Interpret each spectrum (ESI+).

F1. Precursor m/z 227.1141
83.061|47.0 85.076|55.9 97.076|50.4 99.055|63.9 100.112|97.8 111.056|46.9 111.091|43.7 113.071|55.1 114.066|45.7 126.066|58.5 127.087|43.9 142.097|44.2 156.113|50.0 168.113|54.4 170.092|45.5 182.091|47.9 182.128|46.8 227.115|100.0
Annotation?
Tentative composition C9H15N4O3+. Estimated probability 0.73. It comes off at 30 s.
Annotated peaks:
- m/z 83.061 C4H7N2+
- m/z 85.076 C4H9N2+
- m/z 97.076 C5H9N2+
- m/z 99.055 C4H7N2O+
- m/z 100.112 C6H14N+
- m/z 111.056 C5H7N2O+
- m/z 111.091 C6H11N2+
- m/z 113.071 C5H9N2O+
- m/z 114.066 C4H8N3O+
- m/z 126.066 C5H8N3O+
- m/z 127.087 C6H11N2O+
- m/z 142.097 C6H12N3O+
- m/z 156.113 C7H14N3O+
- m/z 168.113 C8H14N3O+
- m/z 170.092 C7H12N3O2+
- m/z 227.115 C9H15N4O3+ precursor

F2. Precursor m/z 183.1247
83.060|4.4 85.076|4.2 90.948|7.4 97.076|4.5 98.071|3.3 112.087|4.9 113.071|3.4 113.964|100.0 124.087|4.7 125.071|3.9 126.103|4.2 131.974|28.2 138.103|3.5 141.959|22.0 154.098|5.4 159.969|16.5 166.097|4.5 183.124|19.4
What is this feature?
Ion C8H15N4O+, likely [M+H]+ of C8H14N4O; structure open. Some main peaks are unassigned, so the spectrum may be mixed. It comes off at 31 s.

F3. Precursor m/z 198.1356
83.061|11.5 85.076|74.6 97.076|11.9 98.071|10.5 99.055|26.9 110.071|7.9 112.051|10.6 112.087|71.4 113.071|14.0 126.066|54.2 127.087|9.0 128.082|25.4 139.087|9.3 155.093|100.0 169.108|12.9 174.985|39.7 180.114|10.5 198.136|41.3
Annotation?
By mass alone: 169.108 C7H13N4O+, 155.093 C6H11N4O+, 139.087 C7H11N2O+, 128.082 C5H10N3O+, 127.087 C6H11N2O+, 126.066 C5H8N3O+, 113.071 C5H9N2O+, 112.087 C5H10N3+, 112.051 C4H6N3O+, 110.071 C5H8N3+, 99.055 C4H7N2O+, 98.071 C4H8N3+, 97.076 C5H9N2+, 85.076 C4H9N2+, 83.061 C4H7N2+. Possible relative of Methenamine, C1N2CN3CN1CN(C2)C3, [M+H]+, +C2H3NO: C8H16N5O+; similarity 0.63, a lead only. It comes off at 31 s.

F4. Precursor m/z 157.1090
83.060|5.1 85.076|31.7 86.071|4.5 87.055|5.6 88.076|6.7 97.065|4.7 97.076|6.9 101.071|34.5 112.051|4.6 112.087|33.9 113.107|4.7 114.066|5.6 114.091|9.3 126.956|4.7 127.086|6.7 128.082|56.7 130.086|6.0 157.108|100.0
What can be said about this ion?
Precursor loses CH3NO to 112.087. By mass alone: 130.086 C6H12NO2+, 128.082 C5H10N3O+, 127.086 C6H11N2O+, 114.091 C6H12NO+, 114.066 C4H8N3O+, 113.107 C6H13N2+, 112.087 C5H10N3+, 112.051 C4H6N3O+, 101.071 C4H9N2O+, 97.076 C5H9N2+, 97.065 C6H9O+, 88.076 C4H10NO+, 87.055 C3H7N2O+, 86.071 C3H8N3+, 85.076 C4H9N2+, 83.060 C4H7N2+. It comes off at 32 s.

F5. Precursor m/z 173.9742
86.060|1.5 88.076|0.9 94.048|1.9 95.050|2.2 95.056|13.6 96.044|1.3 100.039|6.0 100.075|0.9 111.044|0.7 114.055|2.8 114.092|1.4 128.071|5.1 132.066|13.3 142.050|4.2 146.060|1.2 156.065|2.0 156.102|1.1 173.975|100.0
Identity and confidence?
Tentative composition C5H6BrN2+. What was isolated is the M+1 isotope of that ion. It comes off at 72 s.

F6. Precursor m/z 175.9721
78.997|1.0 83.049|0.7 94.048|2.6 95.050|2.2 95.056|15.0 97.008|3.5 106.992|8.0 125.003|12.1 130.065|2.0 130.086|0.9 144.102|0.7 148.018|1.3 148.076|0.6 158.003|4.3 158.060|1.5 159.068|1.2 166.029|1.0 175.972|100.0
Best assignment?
Not annotated. It comes off at 81 s.

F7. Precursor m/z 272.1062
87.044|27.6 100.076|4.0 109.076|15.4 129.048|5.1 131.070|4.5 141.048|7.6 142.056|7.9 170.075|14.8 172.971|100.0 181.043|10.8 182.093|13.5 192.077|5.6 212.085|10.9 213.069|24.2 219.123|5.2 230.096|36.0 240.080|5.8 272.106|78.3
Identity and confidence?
Ion C11H18N3O3S+, likely [M+H]+ of C11H17N3O3S; structure open. Estimated probability 0.90. It comes off at 103 s.
Annotated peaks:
- m/z 87.044 C4H7O2+
- m/z 100.076 C5H10NO+
- m/z 109.076 C6H9N2+
- m/z 129.048 C5H9N2S+
- m/z 131.070 C6H11O3+
- m/z 141.048 C6H9N2S+
- m/z 170.075 C7H12N3S+
- m/z 181.043 C8H9N2OS+
- m/z 182.093 C8H12N3O2+
- m/z 192.077 C9H10N3O2+
- m/z 212.085 C9H14N3OS+
- m/z 213.069 C9H13N2O2S+
- m/z 230.096 C9H16N3O2S+
- m/z 240.080 C10H14N3O2S+
- m/z 272.106 C11H18N3O3S+ precursor
Chance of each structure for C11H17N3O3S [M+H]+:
- COC(=O)C(Cc1c(SC)ncn1C)NC(C)=O (in silico) 0.11
- none of these 0.89

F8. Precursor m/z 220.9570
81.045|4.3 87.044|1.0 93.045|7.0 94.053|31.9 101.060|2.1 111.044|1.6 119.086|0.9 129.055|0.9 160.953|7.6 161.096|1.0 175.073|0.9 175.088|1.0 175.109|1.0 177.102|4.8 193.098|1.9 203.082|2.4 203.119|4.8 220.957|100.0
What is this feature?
No annotation. It comes off at 135 s.

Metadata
Source given for the study: environmental samples
MS platform: Q Exactive
Preparation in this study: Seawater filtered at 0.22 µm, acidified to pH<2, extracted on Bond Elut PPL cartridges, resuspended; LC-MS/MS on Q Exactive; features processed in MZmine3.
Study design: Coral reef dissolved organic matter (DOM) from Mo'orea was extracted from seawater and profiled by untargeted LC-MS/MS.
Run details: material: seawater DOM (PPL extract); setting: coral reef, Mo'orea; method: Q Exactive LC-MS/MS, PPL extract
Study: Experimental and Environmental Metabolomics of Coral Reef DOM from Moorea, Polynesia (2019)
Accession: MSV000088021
